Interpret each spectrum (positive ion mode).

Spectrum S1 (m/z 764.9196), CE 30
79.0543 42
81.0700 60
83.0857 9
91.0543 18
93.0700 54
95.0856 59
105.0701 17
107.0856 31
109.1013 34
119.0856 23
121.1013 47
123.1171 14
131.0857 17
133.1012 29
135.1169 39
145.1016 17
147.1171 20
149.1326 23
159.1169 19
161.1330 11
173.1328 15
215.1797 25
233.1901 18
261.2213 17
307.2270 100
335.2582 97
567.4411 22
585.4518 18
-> Small ions: 121.1013 C9H13+, 95.0856 C7H11+, 93.0700 C7H9+, 81.0700 C6H9+, 79.0543 C6H7+. No formula scored well. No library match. The spectrum may be mixed. RT = 233 s

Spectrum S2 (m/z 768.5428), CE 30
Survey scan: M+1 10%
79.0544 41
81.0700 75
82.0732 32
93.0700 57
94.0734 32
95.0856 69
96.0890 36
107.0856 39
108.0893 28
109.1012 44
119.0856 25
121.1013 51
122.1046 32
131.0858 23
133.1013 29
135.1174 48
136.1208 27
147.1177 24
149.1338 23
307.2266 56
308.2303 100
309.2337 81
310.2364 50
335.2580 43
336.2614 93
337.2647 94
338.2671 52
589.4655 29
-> Small ions: 135.1174 C10H15+, 121.1013 C9H13+, 95.0856 C7H11+, 93.0700 C7H9+, 81.0700 C6H9+. No formula scored well. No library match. RT = 235 s

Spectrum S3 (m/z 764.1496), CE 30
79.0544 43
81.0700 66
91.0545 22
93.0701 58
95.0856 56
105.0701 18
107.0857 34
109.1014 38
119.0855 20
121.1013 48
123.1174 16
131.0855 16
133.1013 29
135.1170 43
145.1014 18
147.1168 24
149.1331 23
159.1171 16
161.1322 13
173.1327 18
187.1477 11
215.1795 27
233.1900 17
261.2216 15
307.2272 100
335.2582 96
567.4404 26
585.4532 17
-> Small ions: 135.1170 C10H15+, 121.1013 C9H13+, 95.0856 C7H11+, 93.0701 C7H9+, 81.0700 C6H9+. No formula scored well. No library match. RT = 233 s

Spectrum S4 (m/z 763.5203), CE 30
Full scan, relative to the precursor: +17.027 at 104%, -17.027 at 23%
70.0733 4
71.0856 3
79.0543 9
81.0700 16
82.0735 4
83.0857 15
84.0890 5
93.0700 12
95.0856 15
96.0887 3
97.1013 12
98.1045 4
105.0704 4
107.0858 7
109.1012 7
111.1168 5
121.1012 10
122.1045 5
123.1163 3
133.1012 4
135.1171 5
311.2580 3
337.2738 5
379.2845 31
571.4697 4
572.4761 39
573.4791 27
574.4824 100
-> Small ions: 97.1013 C7H13+, 95.0856 C7H11+, 93.0700 C7H9+, 83.0857 C6H11+, 81.0700 C6H9+. No formula scored well. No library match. RT = 238 s

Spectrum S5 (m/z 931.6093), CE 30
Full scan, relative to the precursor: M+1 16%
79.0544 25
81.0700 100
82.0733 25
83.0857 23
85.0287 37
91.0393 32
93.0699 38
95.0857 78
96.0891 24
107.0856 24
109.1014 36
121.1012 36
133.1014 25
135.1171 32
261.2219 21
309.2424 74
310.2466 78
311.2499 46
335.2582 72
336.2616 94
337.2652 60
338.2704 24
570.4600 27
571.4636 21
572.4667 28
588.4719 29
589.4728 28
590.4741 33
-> Small ions: 121.1012 C9H13+, 95.0857 C7H11+, 93.0699 C7H9+, 85.0287 C4H5O2+, 81.0700 C6H9+. No formula scored well. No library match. RT = 231 s

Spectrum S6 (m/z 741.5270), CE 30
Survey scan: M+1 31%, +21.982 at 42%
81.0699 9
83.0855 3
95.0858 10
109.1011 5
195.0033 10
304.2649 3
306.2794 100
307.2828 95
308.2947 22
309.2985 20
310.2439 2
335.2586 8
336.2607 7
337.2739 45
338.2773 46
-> [M+H]+ of C41H74NO8P; a weak lead is LNAPE 18:2/N-18:2, CCCCCC=CCC=CCCCCCCCC(=O)NCCOP(=O)(O)OCC(O)COC(=O)CCCCCCCC=CCC=CCCCCC or something close to it. What was isolated is the M+1 isotope of that ion. (p = 0.53). RT = 228 s

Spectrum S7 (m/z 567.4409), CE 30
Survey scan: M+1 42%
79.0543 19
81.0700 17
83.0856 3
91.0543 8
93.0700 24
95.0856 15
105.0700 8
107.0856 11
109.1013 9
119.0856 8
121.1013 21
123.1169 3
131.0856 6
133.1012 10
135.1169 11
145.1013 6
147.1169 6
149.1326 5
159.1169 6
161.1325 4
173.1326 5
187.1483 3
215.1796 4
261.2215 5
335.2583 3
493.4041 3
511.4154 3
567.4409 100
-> Best ion formula, uncertain: C37H59O4+. RT = 232 s

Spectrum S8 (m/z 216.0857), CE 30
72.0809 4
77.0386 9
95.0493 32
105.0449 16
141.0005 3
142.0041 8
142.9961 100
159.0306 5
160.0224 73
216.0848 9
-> Precursor loses C4H8 to 160.0224. Small ions: 105.0449 C6H5N2+, 95.0493 C6H7O+, 77.0386 C6H5+. No formula scored well. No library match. The spectrum may be mixed. RT = 233 s

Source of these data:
Sample origin: Arabidopsis thaliana
Instrument: Thermo Q Exactive HF hybrid Orbitrap
This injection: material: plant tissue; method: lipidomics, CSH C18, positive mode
Study: Arabidopsis Nit1 knockout metabolomics
Accession: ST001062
